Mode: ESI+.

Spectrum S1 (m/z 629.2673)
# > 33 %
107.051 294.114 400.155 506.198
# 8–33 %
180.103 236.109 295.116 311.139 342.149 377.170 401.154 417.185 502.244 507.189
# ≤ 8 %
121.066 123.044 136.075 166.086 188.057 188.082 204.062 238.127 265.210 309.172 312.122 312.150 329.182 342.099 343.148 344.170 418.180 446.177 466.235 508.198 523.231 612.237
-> Best ion formula, uncertain: C39H37N2O6+. Retention 3.3 min.

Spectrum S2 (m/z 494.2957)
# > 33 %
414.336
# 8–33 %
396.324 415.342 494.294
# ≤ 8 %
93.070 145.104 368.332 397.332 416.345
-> Neutral losses: SO3 to 414.336. Ion C27H44NO5S+, likely [M+H]+ of C27H43NO5S; structure open. Retention 3.3 min.

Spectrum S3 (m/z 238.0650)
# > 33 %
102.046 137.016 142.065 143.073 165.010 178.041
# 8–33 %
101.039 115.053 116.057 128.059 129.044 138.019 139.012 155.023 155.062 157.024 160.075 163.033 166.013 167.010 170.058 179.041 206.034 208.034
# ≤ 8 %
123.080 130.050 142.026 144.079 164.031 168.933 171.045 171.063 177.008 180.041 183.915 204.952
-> Neutral losses: C2H4O2 to 178.041. Best ion formula, uncertain: C12H13ClNO2+. The call may need more than this one scan. Retention 3.6 min.

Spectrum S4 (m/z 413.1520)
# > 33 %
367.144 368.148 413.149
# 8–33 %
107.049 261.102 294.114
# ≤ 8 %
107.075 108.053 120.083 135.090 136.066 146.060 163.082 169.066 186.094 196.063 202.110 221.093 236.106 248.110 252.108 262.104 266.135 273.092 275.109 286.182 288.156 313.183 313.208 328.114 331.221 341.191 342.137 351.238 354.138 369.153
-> Neutral losses: CH2O2 to 367.144. Ion C25H21N2O4+, likely [M+H]+ of C25H20N2O4; structure open. Retention 2.7 min.

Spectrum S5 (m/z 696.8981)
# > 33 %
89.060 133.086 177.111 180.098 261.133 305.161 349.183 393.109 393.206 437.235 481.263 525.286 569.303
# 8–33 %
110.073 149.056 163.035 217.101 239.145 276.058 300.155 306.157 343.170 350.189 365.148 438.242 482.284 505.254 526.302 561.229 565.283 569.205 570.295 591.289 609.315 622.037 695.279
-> Fragments with one fitting formula: 133.086 C6H13O3+, 89.060 C4H9O2+. No confident formula. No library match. Retention 2.6 min.

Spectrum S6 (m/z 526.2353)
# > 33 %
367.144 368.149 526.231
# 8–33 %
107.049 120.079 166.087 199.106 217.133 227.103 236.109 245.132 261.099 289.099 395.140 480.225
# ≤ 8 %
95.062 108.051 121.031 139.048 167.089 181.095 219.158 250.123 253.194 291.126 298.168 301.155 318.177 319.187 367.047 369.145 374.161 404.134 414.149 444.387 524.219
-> Neutral losses: CH2O2 to 480.225. Fragments with one fitting formula: 107.049 C7H7O+. No confident formula. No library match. Retention 3.4 min.

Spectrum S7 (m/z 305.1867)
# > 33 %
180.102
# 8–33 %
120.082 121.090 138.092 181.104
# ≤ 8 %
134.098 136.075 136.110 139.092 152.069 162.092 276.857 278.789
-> Best ion formula, uncertain: C17H25N2O3+. A better scan would help confirm this. Retention 2.6 min.

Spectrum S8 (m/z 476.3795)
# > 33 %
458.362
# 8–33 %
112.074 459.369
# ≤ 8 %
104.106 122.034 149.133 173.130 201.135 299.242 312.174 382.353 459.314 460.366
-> Best ion formula, uncertain: C29H50NO4+. A better scan would help confirm this. Retention 3.4 min.

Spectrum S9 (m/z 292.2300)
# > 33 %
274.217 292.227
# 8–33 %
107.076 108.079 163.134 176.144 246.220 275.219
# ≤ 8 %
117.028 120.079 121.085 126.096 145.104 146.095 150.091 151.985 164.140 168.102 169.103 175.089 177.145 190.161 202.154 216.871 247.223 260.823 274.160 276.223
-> Neutral losses: H2O to 274.217. Composition C18H30NO2+; not identified further. A better scan would help confirm this. Retention 3.1 min.

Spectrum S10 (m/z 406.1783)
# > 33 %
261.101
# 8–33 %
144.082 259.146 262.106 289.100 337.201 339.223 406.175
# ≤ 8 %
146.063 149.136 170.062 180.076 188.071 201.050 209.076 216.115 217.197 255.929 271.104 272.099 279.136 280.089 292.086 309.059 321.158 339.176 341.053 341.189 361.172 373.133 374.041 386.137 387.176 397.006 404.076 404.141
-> Ion C23H24N3O4+, likely [M+H]+ of C23H23N3O4; structure open. A better scan would help confirm this. Retention 2.8 min.

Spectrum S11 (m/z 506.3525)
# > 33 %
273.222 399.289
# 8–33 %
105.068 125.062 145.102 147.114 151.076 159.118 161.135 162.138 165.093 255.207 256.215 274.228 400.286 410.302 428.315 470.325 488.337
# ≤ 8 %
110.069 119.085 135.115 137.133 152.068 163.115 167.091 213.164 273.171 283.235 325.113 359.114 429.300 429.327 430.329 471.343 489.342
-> Fragments with one fitting formula: 151.076 C9H11O2+, 137.133 C10H17+, 119.085 C9H11+. No confident formula. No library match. Retention 3.4 min.

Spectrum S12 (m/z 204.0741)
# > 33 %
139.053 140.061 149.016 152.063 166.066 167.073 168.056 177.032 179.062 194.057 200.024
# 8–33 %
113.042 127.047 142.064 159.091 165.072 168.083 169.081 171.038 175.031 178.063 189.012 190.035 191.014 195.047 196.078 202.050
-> No confident formula. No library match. Retention 3.1 min.

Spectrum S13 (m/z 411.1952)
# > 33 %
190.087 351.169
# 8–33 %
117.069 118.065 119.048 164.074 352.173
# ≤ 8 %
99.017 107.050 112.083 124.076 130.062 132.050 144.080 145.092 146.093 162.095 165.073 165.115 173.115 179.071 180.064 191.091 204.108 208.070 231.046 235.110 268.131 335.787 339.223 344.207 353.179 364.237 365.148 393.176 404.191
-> Main product ions: 351.169 C21H23N2O3+, 124.076 C7H10NO+, 118.065 C8H8N+, 117.069 C9H9+. Ion C23H27N2O5+, likely [M+H]+ of C23H26N2O5; structure open. Retention 2.9 min.

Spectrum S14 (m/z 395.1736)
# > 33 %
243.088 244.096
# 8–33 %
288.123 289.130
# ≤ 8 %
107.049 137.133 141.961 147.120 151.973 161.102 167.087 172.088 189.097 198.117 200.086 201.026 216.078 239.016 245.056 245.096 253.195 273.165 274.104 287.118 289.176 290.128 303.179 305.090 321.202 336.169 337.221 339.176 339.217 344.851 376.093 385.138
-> Main product ions: 288.123 C16H18NO4+, 243.088 C12H11N4O2+. Best ion formula, uncertain: C21H23N4O4+. Retention 3.1 min.

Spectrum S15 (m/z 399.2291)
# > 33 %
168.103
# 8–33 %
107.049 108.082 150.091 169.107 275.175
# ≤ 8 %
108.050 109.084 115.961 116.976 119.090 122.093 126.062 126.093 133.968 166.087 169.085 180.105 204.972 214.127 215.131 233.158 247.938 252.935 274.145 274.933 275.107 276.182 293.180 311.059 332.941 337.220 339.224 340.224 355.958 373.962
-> Best ion formula, uncertain: C23H31N2O4+. A better scan would help confirm this. Retention 3.6 min.

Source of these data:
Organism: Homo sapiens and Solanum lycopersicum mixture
MS platform: maXis
Extract: 70/30 methanol/water, SPE Oasis HLB
Material: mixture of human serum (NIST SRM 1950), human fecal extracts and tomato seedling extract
Serum percent: 25
Title: Gradient benchmark dataset for ordination methods (q-TOF data only)
